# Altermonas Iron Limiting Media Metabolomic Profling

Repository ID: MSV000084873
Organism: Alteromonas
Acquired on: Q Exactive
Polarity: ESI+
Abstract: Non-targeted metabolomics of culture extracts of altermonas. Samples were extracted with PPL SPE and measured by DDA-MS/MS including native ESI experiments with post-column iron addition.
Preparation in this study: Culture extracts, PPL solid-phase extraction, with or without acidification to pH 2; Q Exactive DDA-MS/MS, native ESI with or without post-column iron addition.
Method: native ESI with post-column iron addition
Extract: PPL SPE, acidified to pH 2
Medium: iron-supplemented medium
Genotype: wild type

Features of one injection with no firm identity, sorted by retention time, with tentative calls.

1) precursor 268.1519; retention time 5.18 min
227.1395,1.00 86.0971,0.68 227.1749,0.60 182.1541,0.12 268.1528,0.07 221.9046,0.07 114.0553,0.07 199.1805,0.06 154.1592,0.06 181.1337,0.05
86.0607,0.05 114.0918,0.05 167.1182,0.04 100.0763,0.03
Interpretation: Best ion formula, uncertain: C12H23NNaO4+. This ion alone may not settle the call. Some main peaks are unassigned, so the spectrum may be mixed.

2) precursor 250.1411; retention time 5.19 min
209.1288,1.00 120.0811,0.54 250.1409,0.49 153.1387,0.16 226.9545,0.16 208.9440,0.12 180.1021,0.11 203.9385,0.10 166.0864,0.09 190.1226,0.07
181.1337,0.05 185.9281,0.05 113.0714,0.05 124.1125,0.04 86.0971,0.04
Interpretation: Best ion formula, uncertain: C12H21NNaO3+. This ion alone may not settle the call. Some main peaks are unassigned, so the spectrum may be mixed.

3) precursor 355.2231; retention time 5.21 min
86.0971,1.00(C5H12N+) 268.7926,0.95 291.8087,0.84 253.9991,0.73 196.1337,0.72(C11H18NO2+ loss of C7H13NO3) 168.1386,0.51(C10H18NO+ loss of C8H13NO4) 125.0601,0.47(C7H9O2+) 231.1705,0.41(C11H23N2O3+ loss of C7H8O2) 210.1492,0.40(C12H20NO2+ loss of C6H11NO3) 327.2284,0.33(C17H31N2O4+ loss of CO)
217.1551,0.26(C10H21N2O3+ loss of C8H10O2) 126.1281,0.25(C8H16N+) 112.1126,0.25(C7H14N+) 140.1435,0.25(C9H18N+) 139.0754,0.24(C8H11O2+) 182.1538,0.20(C11H20NO+ loss of C7H11NO4) 224.1284,0.17(C12H18NO3+ loss of C6H13NO2) 291.0092,0.16 304.1067,0.16 286.8029,0.15
267.8498,0.14 196.0972,0.13(C10H14NO3+ loss of C8H17NO2) 152.1071,0.13(C9H14NO+) 285.2172,0.12(C15H29N2O3+ loss of C3H2O2) 314.0542,0.11 332.0679,0.11 98.0970,0.11(C6H12N+) 309.1818,0.10(C16H25N2O4+ loss of C2H6O) 272.0100,0.10 192.1380,0.10(C12H18NO+ loss of C6H13NO4)
210.0093,0.09 182.1183,0.08(C10H16NO2+ loss of C8H15NO3) 273.0420,0.08 178.1226,0.08(C11H16NO+ loss of C7H15NO4) 250.7817,0.08 309.2157,0.08
Interpretation: Best ion formula, uncertain: C18H31N2O5+.

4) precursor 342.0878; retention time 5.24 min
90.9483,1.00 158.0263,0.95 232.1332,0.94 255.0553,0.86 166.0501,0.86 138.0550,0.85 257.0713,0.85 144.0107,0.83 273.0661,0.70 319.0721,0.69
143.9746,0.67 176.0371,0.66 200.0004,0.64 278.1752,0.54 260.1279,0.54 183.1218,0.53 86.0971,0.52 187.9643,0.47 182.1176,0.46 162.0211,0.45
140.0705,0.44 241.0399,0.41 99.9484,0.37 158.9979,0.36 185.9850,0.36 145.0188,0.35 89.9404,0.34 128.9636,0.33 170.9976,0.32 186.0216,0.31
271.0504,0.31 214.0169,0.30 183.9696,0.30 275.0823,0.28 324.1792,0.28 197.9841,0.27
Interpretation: Probably not a sample metabolite as such: iron adduct ion, FeC13H22N2O5+.

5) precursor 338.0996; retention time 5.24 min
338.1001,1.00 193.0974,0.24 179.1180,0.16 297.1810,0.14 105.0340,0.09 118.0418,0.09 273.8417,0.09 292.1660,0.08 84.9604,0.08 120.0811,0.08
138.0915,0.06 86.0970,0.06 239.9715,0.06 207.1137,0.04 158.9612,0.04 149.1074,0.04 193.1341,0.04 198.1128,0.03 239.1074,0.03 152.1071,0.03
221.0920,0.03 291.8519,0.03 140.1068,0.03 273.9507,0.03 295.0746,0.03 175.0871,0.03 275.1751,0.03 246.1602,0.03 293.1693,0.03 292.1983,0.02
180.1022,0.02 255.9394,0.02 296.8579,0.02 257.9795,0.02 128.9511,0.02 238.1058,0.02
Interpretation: By mass alone: 152.1071 C9H14NO+, 149.1074 C9H13N2+, 138.0915 C8H12NO+, 120.0811 C8H10N+, 86.0970 C5H12N+. Often a marker: 120.0811 (phenylalanine immonium), 86.0970 (leucine or isoleucine immonium); isomers are possible. Formula: undetermined. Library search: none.

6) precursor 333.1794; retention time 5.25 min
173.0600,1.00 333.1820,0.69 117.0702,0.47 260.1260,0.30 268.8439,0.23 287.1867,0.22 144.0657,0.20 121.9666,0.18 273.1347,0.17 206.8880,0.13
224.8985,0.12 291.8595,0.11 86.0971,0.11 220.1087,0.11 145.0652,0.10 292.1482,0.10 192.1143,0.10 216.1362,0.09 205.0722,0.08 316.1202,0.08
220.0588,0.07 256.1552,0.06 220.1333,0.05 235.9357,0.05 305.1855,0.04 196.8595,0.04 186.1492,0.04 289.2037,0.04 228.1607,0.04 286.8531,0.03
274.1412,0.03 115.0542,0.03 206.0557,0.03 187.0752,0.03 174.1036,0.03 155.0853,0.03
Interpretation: By mass alone: 144.0657 C6H10NO3+, 117.0702 C9H9+, 86.0971 C5H12N+. Formula: undetermined. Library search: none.

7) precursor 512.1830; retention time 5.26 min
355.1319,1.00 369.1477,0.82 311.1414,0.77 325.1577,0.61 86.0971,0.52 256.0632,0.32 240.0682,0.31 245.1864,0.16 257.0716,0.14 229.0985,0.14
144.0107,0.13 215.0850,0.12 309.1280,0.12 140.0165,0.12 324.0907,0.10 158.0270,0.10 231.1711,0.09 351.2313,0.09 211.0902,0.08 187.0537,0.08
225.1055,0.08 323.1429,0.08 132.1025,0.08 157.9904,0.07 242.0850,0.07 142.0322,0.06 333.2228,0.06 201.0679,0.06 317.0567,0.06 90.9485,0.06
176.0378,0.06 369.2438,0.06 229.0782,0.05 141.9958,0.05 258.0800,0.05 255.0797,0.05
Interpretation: By mass alone: 132.1025 C6H14NO2+, 86.0971 C5H12N+. Often a marker: 86.0971 (leucine or isoleucine immonium); isomers are possible. Formula: undetermined. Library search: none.

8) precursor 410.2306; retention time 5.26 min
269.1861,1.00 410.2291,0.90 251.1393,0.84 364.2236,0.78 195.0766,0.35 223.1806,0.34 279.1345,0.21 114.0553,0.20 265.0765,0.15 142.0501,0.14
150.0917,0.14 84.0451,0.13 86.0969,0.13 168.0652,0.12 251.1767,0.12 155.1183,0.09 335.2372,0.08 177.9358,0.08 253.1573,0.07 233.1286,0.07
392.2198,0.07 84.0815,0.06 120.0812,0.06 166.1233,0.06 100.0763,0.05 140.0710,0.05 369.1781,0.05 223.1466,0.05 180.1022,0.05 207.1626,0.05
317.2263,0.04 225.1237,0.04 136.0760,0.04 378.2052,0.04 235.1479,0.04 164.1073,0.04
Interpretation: By mass alone: 166.1233 C10H16NO+, 155.1183 C8H15N2O+, 150.0917 C9H12NO+, 142.0501 C6H8NO3+, 140.0710 C7H10NO2+, 120.0812 C8H10N+, 114.0553 C5H8NO2+, 100.0763 C5H10NO+, 86.0969 C5H12N+, 84.0815 C5H10N+, 84.0451 C4H6NO+. Tentative formulas, best first: C20H32N3O6+, score 0.26. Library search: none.

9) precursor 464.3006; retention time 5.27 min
335.2370,1.00(C24H31O+ loss of C2H11NO5) 271.1653,0.54 428.2798,0.41(C26H38NO4+ loss of 2 H2O) 317.2264,0.39(C24H29+ loss of C2H13NO6) 410.2690,0.29(C26H36NO3+ loss of 3 H2O) 227.1427,0.26(C16H19O+) 235.1482,0.22(C18H19+) 209.1326,0.21(C16H17+) 253.1585,0.20(C18H21O+) 353.2475,0.16(C24H33O2+ loss of C2H9NO4)
225.1611,0.14 76.0400,0.13(C2H6NO2+) 158.0814,0.13(C7H12NO3+) 199.1482,0.11(C15H19+) 183.1170,0.06(C14H15+) 157.1012,0.06(C12H13+) 328.1905,0.06 144.1021,0.06(C7H14NO2+) 223.1483,0.06(C17H19+) 197.1330,0.05(C15H17+)
261.1639,0.05 249.1641,0.05(C19H21+) 446.2902,0.05(C26H40NO5+ loss of H2O) 126.0915,0.05(C7H12NO+) 211.1482,0.05(C16H19+) 305.1496,0.05 275.1792,0.04 243.1744,0.04(C17H23O+) 155.1179,0.04 169.1011,0.04(C13H13+)
279.1743,0.04 185.1325,0.04(C14H17+) 291.2107,0.04 229.1586,0.04 293.1898,0.04 95.0861,0.03
Interpretation: Tentatively 7-oxo-glycodeoxycholate, CC(CCC(=O)NCC(=O)O)C1CCC2C3C(=O)CC4CC(O)CCC4(C)C3CC(O)C12C (C26H41NO6, [M+H]+). Class: Steroids and steroid derivatives.
Chance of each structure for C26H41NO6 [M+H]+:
7-oxo-glycodeoxycholate, CC(CCC(=O)NCC(=O)O)C1CCC2C3C(=O)CC4CC(O)CCC4(C)C3CC(O)C12C (0.51)
none of these (0.49)

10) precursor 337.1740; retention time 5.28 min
337.1723,1.00(precursor) 120.0811,0.75(C8H10N+) 180.1021,0.42(C10H14NO2+ loss of C5H12NNaO3) 272.8362,0.39 238.1051,0.29(C10H17NNaO4+ loss of C5H9NO) 226.8939,0.25 86.0971,0.25(C5H12N+) 208.8832,0.24 295.8526,0.24 132.1022,0.17(C6H14NO2+)
305.1496,0.12 245.1282,0.10(C14H17N2O2+ loss of CH9NaO3) 290.8468,0.08 291.2064,0.06 200.8519,0.06 291.1698,0.04 163.0752,0.04(C10H11O2+ loss of C5H15N2NaO3) 192.1017,0.04(C11H14NO2+ loss of C4H12NNaO3) 142.0499,0.04(C6H8NO3+ loss of C9H18NNaO2) 123.9643,0.03
224.0897,0.03 292.1653,0.03 180.8881,0.03 208.0963,0.03 121.0650,0.03 118.0416,0.02 296.0898,0.02
Interpretation: Likely formula C15H26N2O5 ([M+Na]+, ion C15H26N2NaO5+). Class: Carboxylic acids and derivatives. This scan alone may not settle the call.

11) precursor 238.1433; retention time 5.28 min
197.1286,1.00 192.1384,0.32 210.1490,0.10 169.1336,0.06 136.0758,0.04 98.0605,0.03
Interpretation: Precursor loses CO to 210.1490, CH2O2 to 192.1384. By mass alone: 169.1336 C9H17N2O+. Formula: undetermined. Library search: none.

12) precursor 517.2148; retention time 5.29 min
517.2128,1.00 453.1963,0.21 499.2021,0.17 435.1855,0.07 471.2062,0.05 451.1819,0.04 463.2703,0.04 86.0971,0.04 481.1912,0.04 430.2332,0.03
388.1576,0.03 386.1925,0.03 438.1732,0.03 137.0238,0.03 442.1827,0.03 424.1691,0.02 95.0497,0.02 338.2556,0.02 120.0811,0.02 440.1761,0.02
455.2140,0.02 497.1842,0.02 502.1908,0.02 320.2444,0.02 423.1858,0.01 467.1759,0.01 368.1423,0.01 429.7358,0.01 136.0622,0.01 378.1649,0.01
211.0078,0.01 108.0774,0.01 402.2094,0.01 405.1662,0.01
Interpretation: Precursor loses C2H5NO2 to 442.1827. By mass alone: 136.0622 C5H6N5+, 120.0811 C8H10N+, 95.0497 C6H7O+, 86.0971 C5H12N+. Often a marker: 86.0971 (leucine or isoleucine immonium); isomers are possible. Formula: undetermined. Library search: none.

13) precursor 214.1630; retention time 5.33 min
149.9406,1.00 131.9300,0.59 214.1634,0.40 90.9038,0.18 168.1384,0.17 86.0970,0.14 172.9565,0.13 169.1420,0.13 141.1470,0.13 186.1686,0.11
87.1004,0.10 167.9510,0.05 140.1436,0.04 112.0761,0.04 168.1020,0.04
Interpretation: Precursor loses CO to 186.1686, CH3NO to 169.1420. By mass alone: 86.0970 C5H12N+. Formula: undetermined. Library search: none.

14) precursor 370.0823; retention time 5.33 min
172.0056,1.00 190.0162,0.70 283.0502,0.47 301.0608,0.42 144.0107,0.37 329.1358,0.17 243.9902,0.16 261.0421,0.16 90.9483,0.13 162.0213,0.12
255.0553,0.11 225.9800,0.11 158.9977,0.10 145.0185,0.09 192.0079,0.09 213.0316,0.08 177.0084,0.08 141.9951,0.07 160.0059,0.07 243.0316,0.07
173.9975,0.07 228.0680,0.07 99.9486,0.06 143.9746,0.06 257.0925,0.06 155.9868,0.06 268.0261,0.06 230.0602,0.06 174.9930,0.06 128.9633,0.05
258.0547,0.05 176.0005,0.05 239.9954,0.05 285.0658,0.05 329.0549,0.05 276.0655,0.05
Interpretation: Probably not a sample metabolite as such: iron adduct ion, FeC14H22N2O6+.

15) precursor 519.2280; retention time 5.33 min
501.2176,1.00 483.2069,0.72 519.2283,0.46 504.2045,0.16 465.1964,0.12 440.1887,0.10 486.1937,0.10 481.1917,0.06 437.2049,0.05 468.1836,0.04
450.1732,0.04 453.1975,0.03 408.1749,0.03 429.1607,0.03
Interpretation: Precursor loses H2O to 501.2176, 2 H2O to 483.2069, 3 H2O to 465.1964. Tentative formulas, best first: C33H31N2O4+, score 0.85. If right, neutral C33H30N2O4, [M+H]+. Assuming C33H31N2O4+: fragment formulas: 501.2176 C33H29N2O3+, 483.2069 C33H27N2O2+, 465.1964 C33H25N2O+. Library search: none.

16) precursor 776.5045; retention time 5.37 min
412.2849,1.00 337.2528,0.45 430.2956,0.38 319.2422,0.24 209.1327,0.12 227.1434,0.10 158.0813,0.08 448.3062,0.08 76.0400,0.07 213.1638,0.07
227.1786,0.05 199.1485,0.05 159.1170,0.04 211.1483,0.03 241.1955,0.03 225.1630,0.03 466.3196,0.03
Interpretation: By mass alone: 158.0813 C7H12NO3+, 76.0400 C2H6NO2+. Formula: undetermined. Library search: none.
